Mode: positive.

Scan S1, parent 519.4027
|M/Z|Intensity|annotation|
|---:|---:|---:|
|93.0695|143|C7H9+|
|121.1010|162|C9H13+|
|123.0428|204||
|184.8884|111||
|239.1636|1000|C14H23O3+|
|303.2310|264||
|329.2440|112||
|401.2632|121||
|517.3801|287||
|519.3966|313||
Tentative composition C32H55O5+. This scan alone may not settle the call. Estimated probability 0.68. Observed at 578 s.

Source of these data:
Organism: Homo sapiens
MS platform: maXis
Preparation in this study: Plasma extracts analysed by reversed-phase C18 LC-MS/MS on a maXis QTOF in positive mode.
Sample metadata: method: C18 reversed phase, positive mode, maXis QTOF; material: blood plasma
Project: ONR - Human-Plasma - QTOF
Accession: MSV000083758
